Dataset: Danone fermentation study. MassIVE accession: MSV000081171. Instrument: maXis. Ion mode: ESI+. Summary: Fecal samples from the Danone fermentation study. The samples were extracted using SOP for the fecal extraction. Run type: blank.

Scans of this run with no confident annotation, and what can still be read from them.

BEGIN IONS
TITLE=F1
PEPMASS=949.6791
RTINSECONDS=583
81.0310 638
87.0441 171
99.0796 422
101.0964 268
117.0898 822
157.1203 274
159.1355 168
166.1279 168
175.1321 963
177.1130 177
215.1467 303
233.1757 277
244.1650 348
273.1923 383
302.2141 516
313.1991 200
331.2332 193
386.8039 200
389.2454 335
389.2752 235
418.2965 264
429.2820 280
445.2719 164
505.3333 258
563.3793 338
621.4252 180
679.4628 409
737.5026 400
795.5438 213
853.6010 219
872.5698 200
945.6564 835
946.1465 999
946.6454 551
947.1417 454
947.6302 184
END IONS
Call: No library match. No formula scored well. Fragments with one fitting formula: 101.0964 C6H13O+, 87.0441 C4H7O2+.

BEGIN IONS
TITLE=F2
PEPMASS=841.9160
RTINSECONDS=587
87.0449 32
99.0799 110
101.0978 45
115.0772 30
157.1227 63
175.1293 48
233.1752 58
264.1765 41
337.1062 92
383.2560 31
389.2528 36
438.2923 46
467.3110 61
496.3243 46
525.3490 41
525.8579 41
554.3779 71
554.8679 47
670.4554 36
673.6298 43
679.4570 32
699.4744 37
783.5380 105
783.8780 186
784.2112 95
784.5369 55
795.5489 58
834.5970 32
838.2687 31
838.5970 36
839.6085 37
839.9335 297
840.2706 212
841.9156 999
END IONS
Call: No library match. No formula scored well. Fragments with one fitting formula: 157.1227 C9H17O2+, 87.0449 C4H7O2+.

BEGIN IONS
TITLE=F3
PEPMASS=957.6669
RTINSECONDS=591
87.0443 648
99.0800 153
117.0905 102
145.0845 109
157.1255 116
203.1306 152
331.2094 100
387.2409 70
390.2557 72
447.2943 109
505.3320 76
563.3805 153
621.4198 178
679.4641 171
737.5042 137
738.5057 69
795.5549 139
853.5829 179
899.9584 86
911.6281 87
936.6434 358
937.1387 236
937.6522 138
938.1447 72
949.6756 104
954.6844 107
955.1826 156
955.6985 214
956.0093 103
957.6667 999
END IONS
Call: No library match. No formula scored well. Precursor loses C2H6O to 911.6281. Fragments with one fitting formula: 87.0443 C4H7O2+.

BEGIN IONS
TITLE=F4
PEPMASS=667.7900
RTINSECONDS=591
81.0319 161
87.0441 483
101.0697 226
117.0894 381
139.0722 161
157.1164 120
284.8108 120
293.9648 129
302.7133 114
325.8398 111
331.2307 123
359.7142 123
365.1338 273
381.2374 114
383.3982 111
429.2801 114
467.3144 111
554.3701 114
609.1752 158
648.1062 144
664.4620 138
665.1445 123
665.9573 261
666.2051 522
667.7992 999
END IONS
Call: Reads as inorganic or metal-containing ion. This scan alone may not settle the call. Confidence 0.75.

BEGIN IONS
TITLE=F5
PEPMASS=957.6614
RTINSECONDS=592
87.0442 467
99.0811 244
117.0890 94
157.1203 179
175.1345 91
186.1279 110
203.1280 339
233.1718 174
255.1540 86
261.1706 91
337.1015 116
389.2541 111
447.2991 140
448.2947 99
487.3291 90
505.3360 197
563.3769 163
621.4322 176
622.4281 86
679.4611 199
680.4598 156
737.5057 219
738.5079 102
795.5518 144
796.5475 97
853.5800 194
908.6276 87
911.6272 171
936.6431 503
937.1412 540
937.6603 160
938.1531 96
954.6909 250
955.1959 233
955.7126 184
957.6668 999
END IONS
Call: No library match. No formula scored well. Precursor loses HF to 937.6603. Fragments with one fitting formula: 99.0811 C6H11O+, 87.0442 C4H7O2+.

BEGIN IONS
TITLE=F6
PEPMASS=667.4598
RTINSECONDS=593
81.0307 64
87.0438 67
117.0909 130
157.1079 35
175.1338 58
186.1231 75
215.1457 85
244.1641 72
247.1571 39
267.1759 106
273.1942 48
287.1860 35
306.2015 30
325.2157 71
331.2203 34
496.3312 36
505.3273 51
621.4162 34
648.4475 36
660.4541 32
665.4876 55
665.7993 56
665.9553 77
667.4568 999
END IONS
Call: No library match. No formula scored well. Precursor loses C2H6O to 621.4162. Fragments with one fitting formula: 157.1079 C6H13N4O+, 87.0438 C4H7O2+.

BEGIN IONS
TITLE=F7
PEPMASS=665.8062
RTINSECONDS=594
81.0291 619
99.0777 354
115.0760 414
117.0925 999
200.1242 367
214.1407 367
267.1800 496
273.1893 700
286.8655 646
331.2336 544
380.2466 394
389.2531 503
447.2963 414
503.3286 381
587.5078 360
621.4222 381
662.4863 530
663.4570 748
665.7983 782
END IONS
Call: Reads as inorganic or metal-containing ion. This scan alone may not settle the call. Confidence 0.76.

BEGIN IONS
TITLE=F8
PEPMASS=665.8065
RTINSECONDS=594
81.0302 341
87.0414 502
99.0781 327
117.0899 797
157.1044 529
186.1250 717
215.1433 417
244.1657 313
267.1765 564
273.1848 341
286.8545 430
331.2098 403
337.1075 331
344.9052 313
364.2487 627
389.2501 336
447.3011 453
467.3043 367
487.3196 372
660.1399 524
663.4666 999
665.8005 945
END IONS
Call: Reads as inorganic or metal-containing ion. This scan alone may not settle the call. Confidence 0.76.

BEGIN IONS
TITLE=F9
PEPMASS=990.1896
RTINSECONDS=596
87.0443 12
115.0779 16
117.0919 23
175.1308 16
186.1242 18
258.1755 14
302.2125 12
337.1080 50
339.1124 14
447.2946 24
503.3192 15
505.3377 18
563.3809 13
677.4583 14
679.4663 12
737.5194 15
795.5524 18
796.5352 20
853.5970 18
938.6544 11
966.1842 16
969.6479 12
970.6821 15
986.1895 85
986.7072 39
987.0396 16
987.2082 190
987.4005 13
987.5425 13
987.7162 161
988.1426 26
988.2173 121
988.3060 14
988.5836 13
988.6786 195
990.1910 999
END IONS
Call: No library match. No formula scored well. Fragments with one fitting formula: 117.0919 C6H13O2+, 87.0443 C4H7O2+.

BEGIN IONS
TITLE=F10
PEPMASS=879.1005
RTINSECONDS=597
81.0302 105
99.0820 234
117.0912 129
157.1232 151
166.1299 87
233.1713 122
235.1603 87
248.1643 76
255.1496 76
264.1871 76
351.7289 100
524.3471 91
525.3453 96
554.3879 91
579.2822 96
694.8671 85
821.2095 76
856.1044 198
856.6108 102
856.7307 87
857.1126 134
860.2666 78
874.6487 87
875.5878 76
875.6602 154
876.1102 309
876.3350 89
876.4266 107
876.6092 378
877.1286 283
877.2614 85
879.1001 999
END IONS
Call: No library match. No formula scored well. Fragments with one fitting formula: 157.1232 C9H17O2+, 117.0912 C6H13O2+.

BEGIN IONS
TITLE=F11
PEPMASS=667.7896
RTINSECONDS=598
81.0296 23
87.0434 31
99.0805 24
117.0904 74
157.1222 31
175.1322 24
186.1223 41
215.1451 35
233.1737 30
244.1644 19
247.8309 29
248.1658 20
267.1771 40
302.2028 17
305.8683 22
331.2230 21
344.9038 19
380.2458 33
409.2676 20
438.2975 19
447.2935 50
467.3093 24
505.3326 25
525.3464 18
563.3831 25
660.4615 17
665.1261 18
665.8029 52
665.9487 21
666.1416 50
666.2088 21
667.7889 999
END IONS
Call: Reads as inorganic or metal-containing ion. This scan alone may not settle the call. Confidence 0.78.

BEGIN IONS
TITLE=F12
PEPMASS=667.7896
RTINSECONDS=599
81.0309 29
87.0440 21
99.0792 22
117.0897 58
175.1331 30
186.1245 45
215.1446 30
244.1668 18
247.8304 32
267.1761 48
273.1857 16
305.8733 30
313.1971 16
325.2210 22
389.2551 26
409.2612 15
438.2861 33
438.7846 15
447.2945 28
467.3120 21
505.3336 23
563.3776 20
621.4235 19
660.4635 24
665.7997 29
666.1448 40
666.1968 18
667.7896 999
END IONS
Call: Reads as inorganic or metal-containing ion. This scan alone may not settle the call. Confidence 0.78.

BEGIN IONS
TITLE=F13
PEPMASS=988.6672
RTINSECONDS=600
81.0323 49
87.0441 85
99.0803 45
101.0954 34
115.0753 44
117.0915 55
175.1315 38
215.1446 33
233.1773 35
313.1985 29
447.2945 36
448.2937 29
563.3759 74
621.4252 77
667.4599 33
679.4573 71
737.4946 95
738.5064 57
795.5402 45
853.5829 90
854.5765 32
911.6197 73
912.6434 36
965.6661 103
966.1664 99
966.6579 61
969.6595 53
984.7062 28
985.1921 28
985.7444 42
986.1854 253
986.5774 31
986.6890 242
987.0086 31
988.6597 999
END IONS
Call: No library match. No formula scored well. Fragments with one fitting formula: 117.0915 C6H13O2+, 87.0441 C4H7O2+.

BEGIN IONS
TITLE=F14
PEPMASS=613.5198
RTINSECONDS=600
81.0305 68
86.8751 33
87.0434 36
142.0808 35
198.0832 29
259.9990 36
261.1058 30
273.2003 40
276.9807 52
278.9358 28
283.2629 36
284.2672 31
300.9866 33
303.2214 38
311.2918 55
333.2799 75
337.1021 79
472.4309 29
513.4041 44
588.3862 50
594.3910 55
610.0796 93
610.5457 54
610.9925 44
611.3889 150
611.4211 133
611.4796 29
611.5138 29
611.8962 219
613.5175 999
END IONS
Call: Tentative composition C40H69O4+.

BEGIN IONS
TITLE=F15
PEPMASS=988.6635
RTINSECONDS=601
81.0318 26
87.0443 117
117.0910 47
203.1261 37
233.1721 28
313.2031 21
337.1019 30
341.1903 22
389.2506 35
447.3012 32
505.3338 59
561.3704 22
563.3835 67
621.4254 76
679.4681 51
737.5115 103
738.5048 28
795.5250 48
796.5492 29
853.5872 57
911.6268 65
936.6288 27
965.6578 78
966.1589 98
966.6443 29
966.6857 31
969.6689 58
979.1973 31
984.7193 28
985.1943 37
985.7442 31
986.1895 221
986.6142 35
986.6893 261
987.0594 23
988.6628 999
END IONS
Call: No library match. No formula scored well. Fragments with one fitting formula: 87.0443 C4H7O2+.

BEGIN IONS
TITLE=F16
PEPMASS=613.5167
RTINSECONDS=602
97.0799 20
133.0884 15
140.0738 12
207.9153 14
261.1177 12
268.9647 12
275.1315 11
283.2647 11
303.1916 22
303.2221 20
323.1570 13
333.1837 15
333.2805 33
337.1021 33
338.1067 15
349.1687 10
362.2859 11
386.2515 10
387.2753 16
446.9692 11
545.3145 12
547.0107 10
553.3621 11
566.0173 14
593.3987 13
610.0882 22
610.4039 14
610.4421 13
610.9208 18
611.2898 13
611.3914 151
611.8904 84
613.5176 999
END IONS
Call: Tentative composition C40H69O4+. This scan alone may not settle the call.
